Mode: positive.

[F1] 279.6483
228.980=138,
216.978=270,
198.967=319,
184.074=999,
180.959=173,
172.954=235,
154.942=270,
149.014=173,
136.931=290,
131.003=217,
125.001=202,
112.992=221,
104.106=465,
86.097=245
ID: Formula: undetermined. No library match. RT 6.3 min.

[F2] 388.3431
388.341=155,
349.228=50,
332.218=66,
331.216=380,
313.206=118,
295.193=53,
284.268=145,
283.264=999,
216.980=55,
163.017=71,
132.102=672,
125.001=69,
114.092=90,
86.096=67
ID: Ion C22H46NO4+, likely [M+H]+ of C22H45NO4; structure open. Likely class: Fatty Acyls. This scan alone may not settle the call. RT 6.8 min.
Chance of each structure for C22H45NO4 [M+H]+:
- 2-[bis(2-hydroxyethyl)amino]ethyl hexadecanoate, CCCCCCCCCCCCCCCC(=O)OCCN(CCO)CCO: 0.39
- none of these: 0.61
Assigned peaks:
- 86.096 C5H12N+
- 114.092 C6H12NO+
- 132.102 C6H14NO2+
- 283.264 C18H35O2+
- 388.341 C22H46NO4+ precursor

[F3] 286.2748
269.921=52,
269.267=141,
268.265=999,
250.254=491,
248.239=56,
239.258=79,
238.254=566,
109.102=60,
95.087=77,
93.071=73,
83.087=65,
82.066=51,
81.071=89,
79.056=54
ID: Ion C17H36NO2+, likely [M+H]+ of C17H35NO2; structure open. Likely class: Organooxygen compounds. RT 5.8 min.
Assigned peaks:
- 81.071 C6H9+
- 82.066 C5H8N+
- 83.087 C6H11+
- 93.071 C7H9+
- 95.087 C7H11+
- 109.102 C8H13+
- 238.254 C16H32N+
- 250.254 C17H32N+
- 268.265 C17H34NO+

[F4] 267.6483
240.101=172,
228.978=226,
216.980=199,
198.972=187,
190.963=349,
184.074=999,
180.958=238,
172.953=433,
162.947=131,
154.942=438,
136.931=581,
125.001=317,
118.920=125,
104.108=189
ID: Reads as inorganic or metal-containing ion. This scan alone may not settle the call. RT 6.4 min.

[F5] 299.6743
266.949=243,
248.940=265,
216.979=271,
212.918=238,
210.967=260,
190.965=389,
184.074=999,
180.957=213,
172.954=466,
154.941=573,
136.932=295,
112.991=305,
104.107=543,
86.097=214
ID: Small ions: 86.097 C5H12N+. Formula: undetermined. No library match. RT 7.1 min.

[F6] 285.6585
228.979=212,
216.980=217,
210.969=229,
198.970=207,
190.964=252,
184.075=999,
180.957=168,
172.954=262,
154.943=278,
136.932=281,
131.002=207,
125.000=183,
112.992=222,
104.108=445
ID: Reads as inorganic or metal-containing ion. This scan alone may not settle the call. RT 6.5 min.

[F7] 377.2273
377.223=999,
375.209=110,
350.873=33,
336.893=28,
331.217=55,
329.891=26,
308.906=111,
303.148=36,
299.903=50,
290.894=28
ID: Best ion formula, uncertain: C21H30FN2O3+. This scan alone may not settle the call. RT 5.0 min.

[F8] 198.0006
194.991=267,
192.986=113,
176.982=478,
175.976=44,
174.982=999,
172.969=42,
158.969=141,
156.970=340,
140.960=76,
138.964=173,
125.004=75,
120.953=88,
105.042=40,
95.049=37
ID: Reads as inorganic or metal-containing ion. RT 5.1 min.

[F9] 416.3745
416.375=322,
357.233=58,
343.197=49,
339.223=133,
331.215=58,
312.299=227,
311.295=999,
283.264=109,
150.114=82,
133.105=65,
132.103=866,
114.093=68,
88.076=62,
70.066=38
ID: Tentatively CCCCCCCCCCCCCCCCCC(=O)OCCN(CCO)CCO or a related isomer (C24H49NO4, [M+H]+). Likely class: Fatty Acyls. RT 7.4 min.
Chance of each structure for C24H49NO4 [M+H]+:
- CCCCCCCCCCCCCCCCCC(=O)OCCN(CCO)CCO: 0.60
- none of these: 0.40
Assigned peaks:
- 88.076 C4H10NO+
- 114.093 C6H12NO+
- 132.103 C6H14NO2+
- 150.114 C6H16NO3+
- 283.264 C18H35O2+
- 311.295 C20H39O2+
- 416.375 C24H50NO4+ precursor

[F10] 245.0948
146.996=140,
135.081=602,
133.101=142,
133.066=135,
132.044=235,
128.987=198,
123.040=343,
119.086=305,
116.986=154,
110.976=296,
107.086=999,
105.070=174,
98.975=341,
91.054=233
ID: Small ions: 133.101 C10H13+, 119.086 C9H11+, 107.086 C8H11+, 105.070 C8H9+, 91.054 C7H7+. Formula: undetermined. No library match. RT 5.7 min.

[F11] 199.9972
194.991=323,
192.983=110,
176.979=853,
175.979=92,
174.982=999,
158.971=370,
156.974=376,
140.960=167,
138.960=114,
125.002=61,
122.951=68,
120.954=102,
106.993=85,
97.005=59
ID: Reads as inorganic or metal-containing ion. RT 5.0 min.

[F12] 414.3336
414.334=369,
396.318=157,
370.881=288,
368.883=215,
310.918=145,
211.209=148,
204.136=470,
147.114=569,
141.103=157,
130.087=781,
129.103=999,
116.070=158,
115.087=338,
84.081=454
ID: Small ions: 116.070 C5H10NO2+, 115.087 C5H11N2O+, 84.081 C5H10N+. Formula candidates: C22H44N3O4+ (score 0.24, explains 65%). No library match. RT 5.5 min.

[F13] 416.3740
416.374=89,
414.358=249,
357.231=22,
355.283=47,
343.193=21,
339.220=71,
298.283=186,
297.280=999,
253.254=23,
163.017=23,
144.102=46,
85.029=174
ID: Best ion formula, uncertain: C24H50NO4+. RT 7.2 min.
Chance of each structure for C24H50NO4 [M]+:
- CCCCCCCCCCCCCCCCC(=O)OCC[N+](C)(CCO)CCO (in silico): 0.11
- none of these: 0.89
Assigned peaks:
- 85.029 C4H5O2+
- 144.102 C7H14NO2+
- 297.280 C19H37O2+
- 416.374 C24H50NO4+ precursor

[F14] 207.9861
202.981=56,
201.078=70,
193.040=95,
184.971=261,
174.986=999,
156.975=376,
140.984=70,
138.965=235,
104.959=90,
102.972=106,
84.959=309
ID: Reads as inorganic or metal-containing ion. RT 5.0 min.

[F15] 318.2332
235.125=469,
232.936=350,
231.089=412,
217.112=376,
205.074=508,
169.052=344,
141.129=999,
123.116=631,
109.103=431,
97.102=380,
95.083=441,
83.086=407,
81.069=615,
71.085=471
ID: Small ions: 141.129 C9H17O+, 97.102 C7H13+, 83.086 C6H11+, 71.085 C5H11+. Formula: undetermined. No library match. RT 7.3 min.

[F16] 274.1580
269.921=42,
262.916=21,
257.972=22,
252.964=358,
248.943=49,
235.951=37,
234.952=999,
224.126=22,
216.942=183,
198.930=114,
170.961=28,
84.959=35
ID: Reads as inorganic or metal-containing ion. RT 4.9 min.

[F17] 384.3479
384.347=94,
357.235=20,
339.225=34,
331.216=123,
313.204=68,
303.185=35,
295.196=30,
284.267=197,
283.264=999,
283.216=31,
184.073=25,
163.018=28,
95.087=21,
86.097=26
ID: Best ion formula, uncertain: C23H46NO3+. RT 7.2 min.
Assigned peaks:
- 283.264 C18H35O2+
- 384.347 C23H46NO3+ precursor

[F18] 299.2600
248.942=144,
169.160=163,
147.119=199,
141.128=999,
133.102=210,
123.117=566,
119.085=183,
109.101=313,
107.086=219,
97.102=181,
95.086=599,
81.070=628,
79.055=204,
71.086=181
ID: [M+H]+ of C18H34O3; best candidate, uncertain: 10-Oxooctadecanoic acid, CCCCCCCCC(=O)CCCCCCCCC(=O)O. Likely class: Fatty Acyls. RT 7.3 min.
Chance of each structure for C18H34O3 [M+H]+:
- 10-Oxooctadecanoic acid, CCCCCCCCC(=O)CCCCCCCCC(=O)O: 0.64
- none of these: 0.36
Assigned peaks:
- 71.086 C5H11+
- 79.055 C6H7+
- 81.070 C6H9+
- 95.086 C7H11+
- 97.102 C7H13+
- 107.086 C8H11+
- 109.101 C8H13+
- 119.085 C9H11+
- 123.117 C9H15+
- 133.102 C10H13+
- 141.128 C9H17O+
- 169.160 C11H21O+

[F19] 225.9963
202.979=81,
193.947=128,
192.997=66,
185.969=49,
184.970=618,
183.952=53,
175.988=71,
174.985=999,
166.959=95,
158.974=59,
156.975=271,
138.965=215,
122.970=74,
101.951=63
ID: Reads as inorganic or metal-containing ion. RT 4.8 min.

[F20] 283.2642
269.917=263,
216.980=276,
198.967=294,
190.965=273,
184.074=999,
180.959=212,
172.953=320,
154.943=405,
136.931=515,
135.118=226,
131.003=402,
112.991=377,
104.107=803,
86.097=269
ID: Formula: undetermined. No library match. RT 7.1 min.

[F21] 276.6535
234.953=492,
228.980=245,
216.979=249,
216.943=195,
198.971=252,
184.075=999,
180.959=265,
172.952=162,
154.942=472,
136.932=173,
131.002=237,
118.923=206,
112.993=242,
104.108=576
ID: Reads as inorganic or metal-containing ion. This scan alone may not settle the call. RT 6.4 min.

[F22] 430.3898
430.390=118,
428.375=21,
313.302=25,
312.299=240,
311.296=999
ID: Tentatively bis(2-hydroxyethyl)-methyl-(2-octadecanoyloxyethyl)azanium, CCCCCCCCCCCCCCCCCC(=O)OCC[N+](C)(CCO)CCO or a related isomer (C25H52NO4, [M]+). RT 7.5 min.
Chance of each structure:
- bis(2-hydroxyethyl)-methyl-(2-octadecanoyloxyethyl)azanium, CCCCCCCCCCCCCCCCCC(=O)OCC[N+](C)(CCO)CCO as [M]+: 0.62
- 2-(2-prop-2-enoxyethoxy)ethyl octadecanoate, C=CCOCCOCCOC(=O)CCCCCCCCCCCCCCCCC as [M+NH4]+: 0.04
- 2-[2-[2-(methylamino)ethoxy]ethoxy]ethyl octadecanoate, CCCCCCCCCCCCCCCCCC(=O)OCCOCCOCCNC as [M+H]+: 0.03
- none of these: 0.31
Assigned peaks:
- 311.296 C20H39O2+
- 430.390 C25H52NO4+ precursor

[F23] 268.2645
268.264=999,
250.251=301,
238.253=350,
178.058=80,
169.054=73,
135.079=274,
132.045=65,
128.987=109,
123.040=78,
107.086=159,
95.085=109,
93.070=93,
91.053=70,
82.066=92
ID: Composition C17H34NO+; not identified further. RT 5.8 min.

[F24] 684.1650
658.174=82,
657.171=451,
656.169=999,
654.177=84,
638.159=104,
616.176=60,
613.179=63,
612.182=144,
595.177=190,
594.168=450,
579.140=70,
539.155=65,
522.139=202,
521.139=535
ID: Mass differences fit CO to 656.169, CH2O2 to 638.159. Formula: undetermined. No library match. RT 5.8 min.

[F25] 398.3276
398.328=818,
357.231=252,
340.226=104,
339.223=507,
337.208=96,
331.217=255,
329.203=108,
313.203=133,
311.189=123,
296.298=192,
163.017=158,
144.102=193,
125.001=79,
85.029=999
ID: Composition C23H44NO4+; not identified further. RT 6.4 min.

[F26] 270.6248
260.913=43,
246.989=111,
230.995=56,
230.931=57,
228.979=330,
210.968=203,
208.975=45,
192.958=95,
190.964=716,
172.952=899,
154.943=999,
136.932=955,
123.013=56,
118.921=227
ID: Reads as inorganic or metal-containing ion. RT 6.2 min.

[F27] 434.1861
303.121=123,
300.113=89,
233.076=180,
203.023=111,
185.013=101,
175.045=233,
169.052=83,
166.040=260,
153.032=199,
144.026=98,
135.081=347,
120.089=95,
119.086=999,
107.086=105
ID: Small ions: 119.086 C9H11+, 107.086 C8H11+. Formula: undetermined. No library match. RT 5.8 min.

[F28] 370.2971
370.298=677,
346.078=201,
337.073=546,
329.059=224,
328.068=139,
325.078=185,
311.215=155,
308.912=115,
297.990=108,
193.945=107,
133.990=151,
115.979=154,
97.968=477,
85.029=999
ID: Tentatively the lipid CAR 14:1 (C21H40NO4, [M]+). Some main peaks are unassigned, so the spectrum may be mixed. RT 5.9 min.

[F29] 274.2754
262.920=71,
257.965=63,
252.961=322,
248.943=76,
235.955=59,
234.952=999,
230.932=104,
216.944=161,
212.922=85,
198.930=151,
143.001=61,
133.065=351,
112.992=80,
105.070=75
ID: Reads as inorganic or metal-containing ion. RT 5.7 min.

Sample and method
Sample origin: Mus musculus
MS platform: impact
Preparation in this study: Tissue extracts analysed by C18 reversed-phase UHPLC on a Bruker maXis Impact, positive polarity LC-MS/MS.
This injection: method: C18 RP-UHPLC positive maXis Impact; material: cervix; treatment: GBS colonization
Repository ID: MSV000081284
